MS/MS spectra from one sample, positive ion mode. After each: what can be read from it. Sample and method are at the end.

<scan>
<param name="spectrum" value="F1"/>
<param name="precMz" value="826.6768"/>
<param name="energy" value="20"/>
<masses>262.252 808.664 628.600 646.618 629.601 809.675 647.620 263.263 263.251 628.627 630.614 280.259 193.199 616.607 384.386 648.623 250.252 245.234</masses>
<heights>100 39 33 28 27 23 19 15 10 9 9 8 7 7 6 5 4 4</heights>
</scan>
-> Assigned ions: 808.664 C48H90NO8+, 646.618 C42H80NO3+, 262.252 C18H32N+. A weak lead: HexCer 42:2;O3, C48H91NO9, [M+H]+. Eluted at 5.4 min.

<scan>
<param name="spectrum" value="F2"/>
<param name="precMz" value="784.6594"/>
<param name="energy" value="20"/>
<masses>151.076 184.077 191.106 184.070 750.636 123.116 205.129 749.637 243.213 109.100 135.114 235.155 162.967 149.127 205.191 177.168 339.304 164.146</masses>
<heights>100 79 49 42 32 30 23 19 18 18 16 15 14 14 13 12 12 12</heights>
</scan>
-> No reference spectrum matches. No formula scored well. Fragments with one fitting formula: 123.116 C9H15+. Eluted at 5.4 min.

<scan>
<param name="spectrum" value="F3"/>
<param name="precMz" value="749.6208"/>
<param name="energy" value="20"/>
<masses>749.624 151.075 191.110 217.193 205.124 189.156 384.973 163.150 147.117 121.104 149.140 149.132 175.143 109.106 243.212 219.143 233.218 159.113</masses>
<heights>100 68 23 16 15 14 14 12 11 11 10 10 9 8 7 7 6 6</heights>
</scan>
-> Peaks explained: 243.212 C18H27+, 205.124 C13H17O2+, 151.075 C9H11O2+, 149.132 C11H17+, 147.117 C11H15+. Best ion formula, uncertain: C53H81O2+. Eluted at 5.5 min.

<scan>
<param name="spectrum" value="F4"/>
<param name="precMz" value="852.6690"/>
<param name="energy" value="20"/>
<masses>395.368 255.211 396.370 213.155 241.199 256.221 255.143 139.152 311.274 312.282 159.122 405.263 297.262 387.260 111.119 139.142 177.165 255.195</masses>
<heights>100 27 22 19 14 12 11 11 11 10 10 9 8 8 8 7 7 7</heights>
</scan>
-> Ion C53H90NO7+, likely [M+NH4]+ of C53H86O7; structure open. Likely class: Steroids and steroid derivatives. Eluted at 5.5 min.
Ranked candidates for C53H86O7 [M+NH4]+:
18:3-Glc-Stigmasterol, CCC=CCC=CCC=CCCCCCCCC(=O)OCC1OC(OC2CCC3(C)C(=CCC4C3CCC3(C)C(C(C)C=CC(CC)C(C)C)CCC43)C2)C(O)C(O)C1O, p=0.09
CCC=CCC=CCC=CCC=CCCCCC(=O)OCC1OC(OC2CCC3(C)C(=CCC4C3CCC3(C)C(C(C)CCC(CC)C(C)C)CCC43)C2)C(O)C(O)C1O, p=0.06
C=C(C)C(C=CC(C)C1CCC2C3CC=C4CC(OC5OC(COC(=O)CCCCCCCC=CCC=CCCCCC)C(O)C(O)C5O)CCC4(C)C3CCC12C)CC, p=0.06
none of these, p=0.79

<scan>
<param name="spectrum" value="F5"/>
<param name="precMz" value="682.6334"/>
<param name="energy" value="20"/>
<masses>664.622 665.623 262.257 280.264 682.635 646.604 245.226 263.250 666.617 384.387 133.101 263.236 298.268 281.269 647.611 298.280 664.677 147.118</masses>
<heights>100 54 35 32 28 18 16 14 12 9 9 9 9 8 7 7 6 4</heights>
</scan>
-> Ion C42H84NO5+, likely [M+H]+ of C42H83NO5; structure open. Likely class: Sphingolipids. A better scan would help confirm this. Eluted at 5.7 min.

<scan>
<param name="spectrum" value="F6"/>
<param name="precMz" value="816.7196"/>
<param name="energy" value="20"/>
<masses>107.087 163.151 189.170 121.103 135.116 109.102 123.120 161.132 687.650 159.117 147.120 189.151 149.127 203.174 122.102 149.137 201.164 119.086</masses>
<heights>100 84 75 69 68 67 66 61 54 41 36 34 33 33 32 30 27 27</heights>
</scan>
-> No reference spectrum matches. No formula scored well. Fragments with one fitting formula: 161.132 C12H17+, 159.117 C12H15+, 119.086 C9H11+, 109.102 C8H13+. Eluted at 5.7 min.

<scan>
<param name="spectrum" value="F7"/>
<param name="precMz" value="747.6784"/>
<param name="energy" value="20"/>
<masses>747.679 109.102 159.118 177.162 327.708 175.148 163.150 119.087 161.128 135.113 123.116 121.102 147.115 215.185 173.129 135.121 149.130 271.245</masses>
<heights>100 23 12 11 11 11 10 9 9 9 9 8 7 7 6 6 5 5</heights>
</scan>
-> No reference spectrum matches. No formula scored well. Fragments with one fitting formula: 123.116 C9H15+, 109.102 C8H13+. Eluted at 5.8 min.

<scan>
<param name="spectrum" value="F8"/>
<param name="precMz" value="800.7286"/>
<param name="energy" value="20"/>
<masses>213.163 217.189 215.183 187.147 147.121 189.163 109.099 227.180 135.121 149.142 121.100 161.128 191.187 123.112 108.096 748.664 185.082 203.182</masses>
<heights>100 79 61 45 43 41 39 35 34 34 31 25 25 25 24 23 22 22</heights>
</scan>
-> Best ion formula, uncertain: C55H94NO2+. A better scan would help confirm this. Much of the strong signal is not assigned to this ion. Eluted at 5.8 min.

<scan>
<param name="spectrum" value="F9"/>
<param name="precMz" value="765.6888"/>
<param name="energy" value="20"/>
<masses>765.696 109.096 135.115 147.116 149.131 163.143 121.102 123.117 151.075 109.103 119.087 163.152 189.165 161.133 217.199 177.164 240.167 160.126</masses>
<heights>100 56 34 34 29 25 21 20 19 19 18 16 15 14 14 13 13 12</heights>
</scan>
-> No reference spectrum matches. No formula scored well. Fragments with one fitting formula: 161.133 C12H17+, 123.117 C9H15+, 119.087 C9H11+. Eluted at 5.8 min.

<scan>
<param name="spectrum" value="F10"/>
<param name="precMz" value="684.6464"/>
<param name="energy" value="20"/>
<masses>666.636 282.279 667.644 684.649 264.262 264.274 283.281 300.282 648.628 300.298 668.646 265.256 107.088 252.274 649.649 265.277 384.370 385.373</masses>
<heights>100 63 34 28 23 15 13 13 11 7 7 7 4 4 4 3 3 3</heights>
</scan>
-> Ion C42H86NO5+, likely [M+H]+ of C42H85NO5; structure open. A better scan would help confirm this. Eluted at 5.9 min.

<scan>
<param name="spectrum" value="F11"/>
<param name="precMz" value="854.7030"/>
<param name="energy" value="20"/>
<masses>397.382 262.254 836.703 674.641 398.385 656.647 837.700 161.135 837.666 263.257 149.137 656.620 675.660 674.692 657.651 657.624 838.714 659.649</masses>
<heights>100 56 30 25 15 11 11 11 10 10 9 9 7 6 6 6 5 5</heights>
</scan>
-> A weak lead: HexCer 44:1;O4, C50H97NO10, [M+H-H2O]+. Eluted at 5.9 min.

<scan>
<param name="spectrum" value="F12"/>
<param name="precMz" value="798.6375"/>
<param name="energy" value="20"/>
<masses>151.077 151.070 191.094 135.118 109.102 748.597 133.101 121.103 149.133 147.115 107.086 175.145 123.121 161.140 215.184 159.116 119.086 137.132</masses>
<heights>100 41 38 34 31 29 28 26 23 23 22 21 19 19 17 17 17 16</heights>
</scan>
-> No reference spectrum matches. No formula scored well. Fragments with one fitting formula: 149.133 C11H17+, 135.118 C10H15+, 133.101 C10H13+, 109.102 C8H13+, 107.086 C8H11+. Eluted at 5.9 min.

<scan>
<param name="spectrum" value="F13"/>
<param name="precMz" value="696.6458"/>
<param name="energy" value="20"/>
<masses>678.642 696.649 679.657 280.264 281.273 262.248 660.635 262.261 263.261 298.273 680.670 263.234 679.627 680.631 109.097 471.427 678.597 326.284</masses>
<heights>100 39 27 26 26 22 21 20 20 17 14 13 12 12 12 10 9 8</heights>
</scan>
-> Assigned ions: 678.642 C43H84NO4+, 280.264 C18H34NO+. A weak lead: Cer 43:1;O4, C43H85NO5, [M+H]+. Eluted at 5.9 min.

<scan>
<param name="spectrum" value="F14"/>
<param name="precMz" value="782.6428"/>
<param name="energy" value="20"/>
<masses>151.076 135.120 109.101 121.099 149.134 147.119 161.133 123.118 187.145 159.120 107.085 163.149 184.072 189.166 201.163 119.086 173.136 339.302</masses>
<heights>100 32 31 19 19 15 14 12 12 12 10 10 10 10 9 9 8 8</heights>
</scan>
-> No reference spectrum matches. No formula scored well. Fragments with one fitting formula: 163.149 C12H19+, 161.133 C12H17+, 151.076 C9H11O2+, 119.086 C9H11+, 109.101 C8H13+. Eluted at 6.0 min.

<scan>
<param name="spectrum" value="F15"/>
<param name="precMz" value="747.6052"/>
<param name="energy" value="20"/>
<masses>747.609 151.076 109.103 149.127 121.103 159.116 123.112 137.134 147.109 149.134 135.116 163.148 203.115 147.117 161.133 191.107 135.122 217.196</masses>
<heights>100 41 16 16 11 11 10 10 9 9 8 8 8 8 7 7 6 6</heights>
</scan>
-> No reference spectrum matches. No formula scored well. Fragments with one fitting formula: 163.148 C12H19+, 161.133 C12H17+, 147.117 C11H15+. Eluted at 6.0 min.

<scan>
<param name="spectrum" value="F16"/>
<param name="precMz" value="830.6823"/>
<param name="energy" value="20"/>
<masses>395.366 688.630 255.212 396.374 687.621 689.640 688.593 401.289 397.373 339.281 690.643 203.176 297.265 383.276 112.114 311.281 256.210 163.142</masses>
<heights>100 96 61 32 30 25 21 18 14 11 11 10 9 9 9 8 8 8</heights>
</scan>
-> Ion formula C51H92NO7+; adduct and structure open. A better scan would help confirm this. Eluted at 6.0 min.

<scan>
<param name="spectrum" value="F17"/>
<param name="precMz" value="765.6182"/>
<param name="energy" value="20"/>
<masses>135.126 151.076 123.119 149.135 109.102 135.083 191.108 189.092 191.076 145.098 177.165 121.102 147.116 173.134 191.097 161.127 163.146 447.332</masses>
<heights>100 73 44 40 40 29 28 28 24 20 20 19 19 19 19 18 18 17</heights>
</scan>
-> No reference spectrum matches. No formula scored well. Fragments with one fitting formula: 173.134 C13H17+. Eluted at 6.0 min.

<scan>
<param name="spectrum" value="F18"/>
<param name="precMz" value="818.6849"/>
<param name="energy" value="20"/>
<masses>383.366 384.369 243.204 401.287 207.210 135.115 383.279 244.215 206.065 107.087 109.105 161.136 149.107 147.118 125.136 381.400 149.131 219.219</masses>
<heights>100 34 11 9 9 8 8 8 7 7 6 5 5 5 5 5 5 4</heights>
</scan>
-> Assigned ions: 383.366 C28H47+, 383.279 C22H39O5+, 207.210 C15H27+. Likely CCCCCCCCCCCCCCCC(=O)OCC1OC(OC2CCC3(C)C(=CCC4C3CCC3(C)C(C(C)CCC(C)C(C)C)CCC43)C2)C(O)C(O)C1O or a close isomer (C50H88O7, [M+NH4]+). Eluted at 6.0 min.
Ranked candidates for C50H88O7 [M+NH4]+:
CCCCCCCCCCCCCCCC(=O)OCC1OC(OC2CCC3(C)C(=CCC4C3CCC3(C)C(C(C)CCC(C)C(C)C)CCC43)C2)C(O)C(O)C1O, p=0.78
CCCCCCCCCCCCCCCCC(=O)OCC1OC(OC2CCC3(C)C(=CCC4C3CCC3(C)C(C(C)CCCC(C)C)CCC43)C2)C(O)C(O)C1O, p=0.07
CCCCCCCCCCCCCCC(=O)OCC1OC(OC2CCC3(C)C(=CCC4C3CCC3(C)C(C(C)CCC(CC)C(C)C)CCC43)C2)C(O)C(O)C1O, p=0.03
none of these, p=0.12

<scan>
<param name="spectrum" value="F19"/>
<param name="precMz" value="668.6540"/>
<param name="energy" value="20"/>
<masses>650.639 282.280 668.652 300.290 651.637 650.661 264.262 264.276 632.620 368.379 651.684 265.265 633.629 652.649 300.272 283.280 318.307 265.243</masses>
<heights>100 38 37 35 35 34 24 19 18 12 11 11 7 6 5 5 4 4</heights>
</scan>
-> Ion formula C42H86NO4+; adduct and structure open. A better scan would help confirm this. Eluted at 6.1 min.

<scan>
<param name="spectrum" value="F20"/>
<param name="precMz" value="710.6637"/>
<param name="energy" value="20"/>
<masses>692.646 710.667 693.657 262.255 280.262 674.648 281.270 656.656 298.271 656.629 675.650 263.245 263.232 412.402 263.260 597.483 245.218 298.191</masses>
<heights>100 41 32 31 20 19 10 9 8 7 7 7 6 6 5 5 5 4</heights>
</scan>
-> Best ion formula, uncertain: C44H88NO5+. A better scan would help confirm this. Eluted at 6.2 min.

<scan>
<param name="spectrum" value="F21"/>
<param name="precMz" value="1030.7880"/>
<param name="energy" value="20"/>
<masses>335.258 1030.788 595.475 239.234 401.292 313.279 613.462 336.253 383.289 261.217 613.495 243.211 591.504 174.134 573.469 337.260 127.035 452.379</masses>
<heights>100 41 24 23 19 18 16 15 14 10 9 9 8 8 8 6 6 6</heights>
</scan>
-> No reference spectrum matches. No formula scored well. Fragments with one fitting formula: 174.134 C6H16N5O+. Eluted at 6.3 min.

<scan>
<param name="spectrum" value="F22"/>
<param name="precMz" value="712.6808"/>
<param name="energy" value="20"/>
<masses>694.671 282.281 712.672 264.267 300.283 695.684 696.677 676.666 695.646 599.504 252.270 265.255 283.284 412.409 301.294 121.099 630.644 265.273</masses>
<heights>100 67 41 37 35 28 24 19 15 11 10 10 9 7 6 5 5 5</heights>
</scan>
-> Ion C44H90NO5+, likely [M+H]+ of C44H89NO5; structure open. Eluted at 6.4 min.

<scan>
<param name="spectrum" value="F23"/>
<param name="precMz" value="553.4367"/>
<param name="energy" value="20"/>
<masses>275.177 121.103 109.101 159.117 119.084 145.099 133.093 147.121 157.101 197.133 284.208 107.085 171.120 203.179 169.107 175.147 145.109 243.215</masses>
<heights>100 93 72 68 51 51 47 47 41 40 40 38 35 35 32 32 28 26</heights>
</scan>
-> Best ion formula, uncertain: C40H57O+. Much of the strong signal is not assigned to this ion. Eluted at 6.5 min.

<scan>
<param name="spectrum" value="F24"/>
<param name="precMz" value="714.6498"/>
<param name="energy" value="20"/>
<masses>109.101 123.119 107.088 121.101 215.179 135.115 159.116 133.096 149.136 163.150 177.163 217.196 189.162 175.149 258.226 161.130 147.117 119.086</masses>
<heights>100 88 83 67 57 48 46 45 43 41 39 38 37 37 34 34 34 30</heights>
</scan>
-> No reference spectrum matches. No formula scored well. Fragments with one fitting formula: 159.116 C12H15+, 147.117 C11H15+, 133.096 C5H13N2O2+, 119.086 C9H11+, 109.101 C8H13+. Eluted at 7.0 min.

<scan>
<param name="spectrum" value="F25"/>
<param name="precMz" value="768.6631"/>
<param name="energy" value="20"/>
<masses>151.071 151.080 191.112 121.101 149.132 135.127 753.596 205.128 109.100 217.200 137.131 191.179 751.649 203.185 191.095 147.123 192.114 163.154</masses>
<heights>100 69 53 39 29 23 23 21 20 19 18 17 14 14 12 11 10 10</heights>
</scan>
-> Best ion formula, uncertain: C53H86NO2+. A better scan would help confirm this. Much of the strong signal is not assigned to this ion. Eluted at 7.1 min.

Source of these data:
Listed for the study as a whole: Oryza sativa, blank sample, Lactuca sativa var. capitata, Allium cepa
Mass spectrometer: Waters Xevo G2 Q-Tof
Sample metadata: tissue: leaf, stem; growth med: soil (promix and vermiculite); organism: Ricinus communis
Study: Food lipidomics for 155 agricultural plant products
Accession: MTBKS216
